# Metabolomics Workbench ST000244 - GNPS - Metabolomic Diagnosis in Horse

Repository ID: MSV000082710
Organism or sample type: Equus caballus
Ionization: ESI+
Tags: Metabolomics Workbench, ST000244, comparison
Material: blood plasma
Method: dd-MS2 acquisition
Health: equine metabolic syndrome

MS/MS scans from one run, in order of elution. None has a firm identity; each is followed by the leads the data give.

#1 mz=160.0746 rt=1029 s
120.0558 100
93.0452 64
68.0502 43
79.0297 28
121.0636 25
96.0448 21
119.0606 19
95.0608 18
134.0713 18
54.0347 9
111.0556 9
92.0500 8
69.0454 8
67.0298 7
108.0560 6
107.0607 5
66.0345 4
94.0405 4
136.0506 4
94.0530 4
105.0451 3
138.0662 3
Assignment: Small ions: 120.0558 C6H6N3+, 119.0606 C7H7N2+, 93.0452 C5H5N2+, 92.0500 C6H6N+, 68.0502 C4H6N+, 54.0347 C3H4N+. Formula: undetermined. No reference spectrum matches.

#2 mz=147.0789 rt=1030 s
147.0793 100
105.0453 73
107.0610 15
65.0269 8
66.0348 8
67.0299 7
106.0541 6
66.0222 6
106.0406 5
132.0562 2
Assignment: Small ions: 107.0610 C6H7N2+, 105.0453 C6H5N2+. Formula: undetermined. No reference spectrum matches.

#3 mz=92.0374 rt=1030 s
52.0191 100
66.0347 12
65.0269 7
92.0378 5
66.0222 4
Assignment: Small ions: 52.0191 C3H2N+. Formula: undetermined. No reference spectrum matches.

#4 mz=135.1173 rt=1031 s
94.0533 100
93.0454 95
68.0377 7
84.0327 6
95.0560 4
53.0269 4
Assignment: Best ion formula, uncertain: C10H15+. This ion alone may not settle the call. Much of the strong signal is not assigned to this ion.

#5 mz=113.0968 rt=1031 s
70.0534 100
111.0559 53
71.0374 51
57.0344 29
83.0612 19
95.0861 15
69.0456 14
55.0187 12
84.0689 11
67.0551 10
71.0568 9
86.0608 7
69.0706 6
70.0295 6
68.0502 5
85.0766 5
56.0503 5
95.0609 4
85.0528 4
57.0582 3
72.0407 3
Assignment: Best ion formula, uncertain: C7H13O+. This spectrum alone may not be enough to confirm it. Much of the strong signal is not assigned to this ion.

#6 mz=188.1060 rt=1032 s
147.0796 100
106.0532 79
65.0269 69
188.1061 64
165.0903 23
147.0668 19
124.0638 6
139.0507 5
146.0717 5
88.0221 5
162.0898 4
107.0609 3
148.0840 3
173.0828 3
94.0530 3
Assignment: Small ions: 146.0717 C8H8N3+. Formula: undetermined. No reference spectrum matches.

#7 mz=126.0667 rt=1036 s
126.0666 100 precursor
84.0565 98 C3H6N3+
97.0770 31
56.0506 29 C3H6N+
67.0552 25
57.0344 19 C3H5O+
55.0551 17 C4H7+
67.0426 17
81.0706 15
109.0767 13
70.0659 12 C4H8N+
83.0501 12
83.0612 11 C4H7N2+
71.0498 10 C4H7O+
81.0454 6 C4H5N2+
83.0566 6
57.0708 5
85.0596 5
99.0558 5 C4H7N2O+
81.0343 5
83.0860 5
94.0535 4
109.1017 4
69.0707 4
83.0134 4
108.0688 4
69.9932 4
79.0550 3
109.0291 3
111.0561 3
117.1540 3
Assignment: Ion C5H8N3O+, likely [M+H]+ of C5H7N3O; structure open. This scan alone may not settle the call. Estimated probability 0.85.

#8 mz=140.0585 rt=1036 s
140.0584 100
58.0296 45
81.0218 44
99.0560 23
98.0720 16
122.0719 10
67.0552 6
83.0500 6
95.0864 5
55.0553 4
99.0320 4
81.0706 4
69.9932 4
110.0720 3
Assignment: Small ions: 99.0560 C4H7N2O+, 83.0500 C5H7O+, 67.0552 C5H7+. Formula: undetermined. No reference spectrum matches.

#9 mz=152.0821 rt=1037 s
110.0718 100 C5H8N3+
111.0798 42
152.0821 15 precursor
83.0499 14 C5H7O+
94.0533 8
126.0428 6
134.0714 5 C7H8N3+
124.0876 4 C6H10N3+
82.0532 4
79.0551 3
68.0332 3
Assignment: Best ion formula, uncertain: C7H10N3O+. Estimated probability 0.80.

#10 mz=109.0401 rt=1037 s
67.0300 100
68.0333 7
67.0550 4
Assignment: Mass differences fit C2H2O to 67.0300. Small ions: 67.0300 C3H3N2+. Formula candidates: C5H5N2O+ 0.70. Top candidate: [M+H]+ of C5H4N2O. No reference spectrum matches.

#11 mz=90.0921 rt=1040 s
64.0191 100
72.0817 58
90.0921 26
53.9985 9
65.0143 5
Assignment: Mass differences fit H2O to 72.0817. Small ions: 72.0817 C4H10N+. Formula: undetermined. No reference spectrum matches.

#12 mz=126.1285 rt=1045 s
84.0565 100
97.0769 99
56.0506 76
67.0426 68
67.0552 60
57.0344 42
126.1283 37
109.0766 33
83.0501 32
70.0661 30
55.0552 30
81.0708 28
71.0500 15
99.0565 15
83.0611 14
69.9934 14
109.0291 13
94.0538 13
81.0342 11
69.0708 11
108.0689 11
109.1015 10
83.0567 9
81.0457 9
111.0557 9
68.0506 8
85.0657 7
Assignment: Mass differences fit NH3 to 109.1015, C2H7N to 81.0708, C4H8 to 70.0661, C3H9N to 67.0552. Small ions: 109.1015 C8H13+, 81.0708 C6H9+, 70.0661 C4H8N+, 69.0708 C5H9+, 68.0506 C4H6N+, 67.0552 C5H7+, 56.0506 C3H6N+, 55.0552 C4H7+. Possible markers: 70.0661 (proline immonium). Formula: undetermined. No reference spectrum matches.

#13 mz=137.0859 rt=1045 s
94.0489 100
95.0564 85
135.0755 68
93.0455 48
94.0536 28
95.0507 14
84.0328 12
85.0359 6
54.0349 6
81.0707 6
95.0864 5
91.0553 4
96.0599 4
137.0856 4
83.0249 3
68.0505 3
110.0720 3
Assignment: Small ions: 81.0707 C6H9+. Formula: undetermined. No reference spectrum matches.

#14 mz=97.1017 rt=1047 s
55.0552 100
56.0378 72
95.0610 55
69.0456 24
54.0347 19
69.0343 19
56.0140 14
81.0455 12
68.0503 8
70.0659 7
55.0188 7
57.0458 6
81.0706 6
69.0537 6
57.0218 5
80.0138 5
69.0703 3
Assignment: Best ion formula, uncertain: C7H13+. Possibly formed in the source.

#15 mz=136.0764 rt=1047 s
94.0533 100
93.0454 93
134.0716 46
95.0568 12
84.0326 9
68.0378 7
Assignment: Small ions: 93.0454 C5H5N2+. Formula: undetermined. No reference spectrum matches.
